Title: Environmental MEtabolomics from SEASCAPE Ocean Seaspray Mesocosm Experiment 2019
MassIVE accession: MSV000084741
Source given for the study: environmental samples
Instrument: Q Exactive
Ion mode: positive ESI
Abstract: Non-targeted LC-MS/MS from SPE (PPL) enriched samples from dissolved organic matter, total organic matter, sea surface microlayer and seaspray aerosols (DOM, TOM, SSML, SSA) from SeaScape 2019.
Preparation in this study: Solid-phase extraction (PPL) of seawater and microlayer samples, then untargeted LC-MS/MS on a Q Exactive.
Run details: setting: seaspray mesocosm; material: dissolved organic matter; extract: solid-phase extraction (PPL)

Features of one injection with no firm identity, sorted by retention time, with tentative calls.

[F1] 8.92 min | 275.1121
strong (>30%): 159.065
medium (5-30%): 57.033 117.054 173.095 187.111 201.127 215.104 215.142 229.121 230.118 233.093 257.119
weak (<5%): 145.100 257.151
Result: Best ion formula, uncertain: C12H19O7+.
Possible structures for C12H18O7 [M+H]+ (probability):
  0.09 2,3-diacetyloxypropyl 4-oxopentanoate, CC(=O)CCC(=O)OCC(COC(C)=O)OC(C)=O
  0.08 CC(=O)CCC(=O)OC(COC(C)=O)COC(C)=O (in silico)
  0.83 something else

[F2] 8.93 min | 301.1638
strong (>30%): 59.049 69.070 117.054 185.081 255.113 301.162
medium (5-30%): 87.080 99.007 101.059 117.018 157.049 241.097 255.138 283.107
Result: Formula candidates: C15H25O6+, score 0.44. By mass alone: 157.049 C7H9O4+, 117.054 C5H9O3+, 117.018 C4H5O4+, 101.059 C5H9O2+, 99.007 C4H3O3+, 87.080 C5H11O+, 69.070 C5H9+, 59.049 C3H7O+.

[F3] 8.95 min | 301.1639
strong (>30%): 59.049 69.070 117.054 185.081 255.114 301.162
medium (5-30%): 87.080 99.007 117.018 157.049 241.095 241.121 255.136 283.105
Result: Formula candidates: C15H25O6+, score 0.40. By mass alone: 157.049 C7H9O4+, 117.054 C5H9O3+, 117.018 C4H5O4+, 99.007 C4H3O3+, 87.080 C5H11O+, 69.070 C5H9+, 59.049 C3H7O+.

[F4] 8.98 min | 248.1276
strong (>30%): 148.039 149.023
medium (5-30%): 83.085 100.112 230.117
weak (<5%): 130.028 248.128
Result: Fragment formulas: 149.023 C8H5O3+, 148.039 C8H6NO2+, 83.085 C6H11+. [M+H]+ of C14H17NO3, probably 2-(cyclohexylcarbamoyl)benzoic acid, O=C(O)c1ccccc1C(=O)NC1CCCCC1. Class: Benzene and substituted derivatives.
Possible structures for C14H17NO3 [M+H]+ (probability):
  0.76 2-(cyclohexylcarbamoyl)benzoic acid, O=C(O)c1ccccc1C(=O)NC1CCCCC1
  0.24 something else

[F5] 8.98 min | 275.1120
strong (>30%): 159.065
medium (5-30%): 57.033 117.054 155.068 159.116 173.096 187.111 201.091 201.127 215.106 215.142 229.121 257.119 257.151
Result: Best ion formula, uncertain: C12H19O7+.
Possible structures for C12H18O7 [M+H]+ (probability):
  0.09 2,3-diacetyloxypropyl 4-oxopentanoate, CC(=O)CCC(=O)OCC(COC(C)=O)OC(C)=O
  0.08 CC(=O)CCC(=O)OC(COC(C)=O)COC(C)=O (in silico)
  0.83 something else

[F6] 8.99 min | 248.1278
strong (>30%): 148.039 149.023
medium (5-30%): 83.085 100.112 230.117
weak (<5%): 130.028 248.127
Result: [M+H]+ of C14H17NO3, probably 2-(cyclohexylcarbamoyl)benzoic acid, O=C(O)c1ccccc1C(=O)NC1CCCCC1. Class: Benzene and substituted derivatives.
Possible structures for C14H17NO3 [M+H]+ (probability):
  0.76 2-(cyclohexylcarbamoyl)benzoic acid, O=C(O)c1ccccc1C(=O)NC1CCCCC1
  0.24 something else

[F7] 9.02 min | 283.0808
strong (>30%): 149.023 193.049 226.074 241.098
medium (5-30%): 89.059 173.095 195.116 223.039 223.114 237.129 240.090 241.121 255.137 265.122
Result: Ion C13H15O7+, likely [M+H]+ of C13H14O7; structure open.

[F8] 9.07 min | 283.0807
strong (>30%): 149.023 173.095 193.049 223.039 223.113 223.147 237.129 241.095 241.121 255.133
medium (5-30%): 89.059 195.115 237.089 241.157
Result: Peaks explained: 193.049 C10H9O4+, 149.023 C8H5O3+, 89.059 C4H9O2+. Ion C13H15O7+, likely [M+H]+ of C13H14O7; structure open.

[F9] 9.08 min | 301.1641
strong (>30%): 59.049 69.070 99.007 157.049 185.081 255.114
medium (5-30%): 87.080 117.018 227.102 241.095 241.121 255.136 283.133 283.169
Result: Best ion formula, uncertain: C15H25O6+. This scan alone may not settle the call.

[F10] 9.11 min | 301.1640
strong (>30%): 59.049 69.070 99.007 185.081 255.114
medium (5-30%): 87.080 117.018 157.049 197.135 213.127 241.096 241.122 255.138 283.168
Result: Best ion formula, uncertain: C15H25O6+. This scan alone may not settle the call.

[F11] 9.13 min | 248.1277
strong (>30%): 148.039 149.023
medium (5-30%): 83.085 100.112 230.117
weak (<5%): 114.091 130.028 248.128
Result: [M+H]+ of C14H17NO3, probably 2-(cyclohexylcarbamoyl)benzoic acid, O=C(O)c1ccccc1C(=O)NC1CCCCC1. Class: Benzene and substituted derivatives.
Possible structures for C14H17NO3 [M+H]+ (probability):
  0.76 2-(cyclohexylcarbamoyl)benzoic acid, O=C(O)c1ccccc1C(=O)NC1CCCCC1
  0.24 something else

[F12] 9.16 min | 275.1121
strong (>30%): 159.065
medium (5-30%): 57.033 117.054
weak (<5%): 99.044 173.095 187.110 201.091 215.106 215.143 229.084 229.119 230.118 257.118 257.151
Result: Fragment formulas: 159.065 C7H11O4+, 117.054 C5H9O3+, 57.033 C3H5O+. Best ion formula, uncertain: C12H19O7+.
Possible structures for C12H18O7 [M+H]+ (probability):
  0.09 2,3-diacetyloxypropyl 4-oxopentanoate, CC(=O)CCC(=O)OCC(COC(C)=O)OC(C)=O
  0.08 CC(=O)CCC(=O)OC(COC(C)=O)COC(C)=O (in silico)
  0.83 something else

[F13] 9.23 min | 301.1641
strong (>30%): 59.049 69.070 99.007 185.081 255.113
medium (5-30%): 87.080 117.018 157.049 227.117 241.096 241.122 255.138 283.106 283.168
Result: Best ion formula, uncertain: C15H25O6+. This scan alone may not settle the call.

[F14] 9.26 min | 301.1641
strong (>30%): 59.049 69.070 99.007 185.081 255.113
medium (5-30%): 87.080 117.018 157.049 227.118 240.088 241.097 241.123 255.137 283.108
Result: Best ion formula, uncertain: C15H25O6+. This scan alone may not settle the call.

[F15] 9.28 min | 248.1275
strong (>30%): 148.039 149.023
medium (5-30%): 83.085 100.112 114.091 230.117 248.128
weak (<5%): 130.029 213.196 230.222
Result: [M+H]+ of C14H17NO3, probably 2-(cyclohexylcarbamoyl)benzoic acid, O=C(O)c1ccccc1C(=O)NC1CCCCC1. Class: Benzene and substituted derivatives.
Possible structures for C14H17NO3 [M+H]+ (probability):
  0.76 2-(cyclohexylcarbamoyl)benzoic acid, O=C(O)c1ccccc1C(=O)NC1CCCCC1
  0.24 something else

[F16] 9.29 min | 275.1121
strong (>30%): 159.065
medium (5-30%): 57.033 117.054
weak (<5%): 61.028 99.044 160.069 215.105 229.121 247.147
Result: Fragments: 159.065 C7H11O4+, 117.054 C5H9O3+, 57.033 C3H5O+. Best ion formula, uncertain: C12H19O7+.
Possible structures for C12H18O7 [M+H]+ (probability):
  0.09 2,3-diacetyloxypropyl 4-oxopentanoate, CC(=O)CCC(=O)OCC(COC(C)=O)OC(C)=O
  0.08 CC(=O)CCC(=O)OC(COC(C)=O)COC(C)=O (in silico)
  0.83 something else

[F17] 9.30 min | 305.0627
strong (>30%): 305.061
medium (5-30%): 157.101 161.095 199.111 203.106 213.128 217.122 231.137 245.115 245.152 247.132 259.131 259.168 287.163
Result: Ion formula C13H14NaO7+; adduct and structure open. Another ion of the same compound would help confirm this.

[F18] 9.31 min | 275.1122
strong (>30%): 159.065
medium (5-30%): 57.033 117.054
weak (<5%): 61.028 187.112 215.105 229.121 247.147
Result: Best ion formula, uncertain: C12H19O7+.
Possible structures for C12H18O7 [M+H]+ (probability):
  0.09 2,3-diacetyloxypropyl 4-oxopentanoate, CC(=O)CCC(=O)OCC(COC(C)=O)OC(C)=O
  0.08 CC(=O)CCC(=O)OC(COC(C)=O)COC(C)=O (in silico)
  0.83 something else

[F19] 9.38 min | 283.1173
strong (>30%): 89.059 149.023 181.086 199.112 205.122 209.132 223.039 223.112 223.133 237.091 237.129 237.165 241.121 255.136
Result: Best ion formula, uncertain: C14H19O6+. This scan alone may not settle the call.

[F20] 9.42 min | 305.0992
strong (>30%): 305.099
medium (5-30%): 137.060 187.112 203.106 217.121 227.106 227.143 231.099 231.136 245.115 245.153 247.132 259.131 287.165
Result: Best ion formula, uncertain: C14H18NaO6+. This scan alone may not settle the call.

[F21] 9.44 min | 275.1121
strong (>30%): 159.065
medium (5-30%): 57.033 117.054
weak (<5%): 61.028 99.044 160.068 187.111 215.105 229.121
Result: Best ion formula, uncertain: C12H19O7+.
Possible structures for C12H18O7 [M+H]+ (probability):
  0.09 2,3-diacetyloxypropyl 4-oxopentanoate, CC(=O)CCC(=O)OCC(COC(C)=O)OC(C)=O
  0.08 CC(=O)CCC(=O)OC(COC(C)=O)COC(C)=O (in silico)
  0.83 something else

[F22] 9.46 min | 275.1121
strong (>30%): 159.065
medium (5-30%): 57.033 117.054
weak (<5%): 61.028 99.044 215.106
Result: Assigned ions: 159.065 C7H11O4+, 117.054 C5H9O3+, 57.033 C3H5O+. Best ion formula, uncertain: C12H19O7+.
Possible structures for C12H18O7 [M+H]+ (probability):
  0.09 2,3-diacetyloxypropyl 4-oxopentanoate, CC(=O)CCC(=O)OCC(COC(C)=O)OC(C)=O
  0.08 CC(=O)CCC(=O)OC(COC(C)=O)COC(C)=O (in silico)
  0.83 something else

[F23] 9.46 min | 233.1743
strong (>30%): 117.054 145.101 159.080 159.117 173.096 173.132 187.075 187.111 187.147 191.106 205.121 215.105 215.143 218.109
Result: By mass alone: 117.054 C5H9O3+.

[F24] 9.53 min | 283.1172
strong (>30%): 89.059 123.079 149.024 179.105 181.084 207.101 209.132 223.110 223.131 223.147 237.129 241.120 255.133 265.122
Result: Best ion formula, uncertain: C14H19O6+. This scan alone may not settle the call.

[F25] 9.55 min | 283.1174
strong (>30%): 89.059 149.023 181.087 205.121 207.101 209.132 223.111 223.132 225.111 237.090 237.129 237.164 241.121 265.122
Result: Ion C14H19O6+, likely [M+H]+ of C14H18O6; structure open. This scan alone may not settle the call.
Possible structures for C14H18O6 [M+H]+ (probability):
  0.07 Bis(2-methoxyethyl) phthalate, COCCOC(=O)c1ccccc1C(=O)OCCOC
  0.04 bis(3-hydroxypropyl) benzene-1,4-dicarboxylate, O=C(OCCCO)c1ccc(C(=O)OCCCO)cc1
  0.89 something else

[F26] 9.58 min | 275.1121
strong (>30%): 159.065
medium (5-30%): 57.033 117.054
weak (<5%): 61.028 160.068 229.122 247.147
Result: Best ion formula, uncertain: C12H19O7+.
Possible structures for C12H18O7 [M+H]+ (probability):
  0.09 2,3-diacetyloxypropyl 4-oxopentanoate, CC(=O)CCC(=O)OCC(COC(C)=O)OC(C)=O
  0.08 CC(=O)CCC(=O)OC(COC(C)=O)COC(C)=O (in silico)
  0.83 something else

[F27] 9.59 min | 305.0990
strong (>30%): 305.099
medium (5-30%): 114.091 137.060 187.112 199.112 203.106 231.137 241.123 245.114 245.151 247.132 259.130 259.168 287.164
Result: Best ion formula, uncertain: C14H18NaO6+. Another ion of the same compound would help confirm this.

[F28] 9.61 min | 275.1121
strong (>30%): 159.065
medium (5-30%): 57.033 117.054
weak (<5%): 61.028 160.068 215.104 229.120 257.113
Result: Best ion formula, uncertain: C12H19O7+.
Possible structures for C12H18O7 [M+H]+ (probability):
  0.09 2,3-diacetyloxypropyl 4-oxopentanoate, CC(=O)CCC(=O)OCC(COC(C)=O)OC(C)=O
  0.08 CC(=O)CCC(=O)OC(COC(C)=O)COC(C)=O (in silico)
  0.83 something else

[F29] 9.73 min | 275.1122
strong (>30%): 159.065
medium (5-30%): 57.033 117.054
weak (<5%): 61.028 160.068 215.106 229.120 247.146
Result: Assigned ions: 159.065 C7H11O4+, 117.054 C5H9O3+. Best ion formula, uncertain: C12H19O7+.
Possible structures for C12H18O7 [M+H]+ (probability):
  0.09 2,3-diacetyloxypropyl 4-oxopentanoate, CC(=O)CCC(=O)OCC(COC(C)=O)OC(C)=O
  0.08 CC(=O)CCC(=O)OC(COC(C)=O)COC(C)=O (in silico)
  0.83 something else
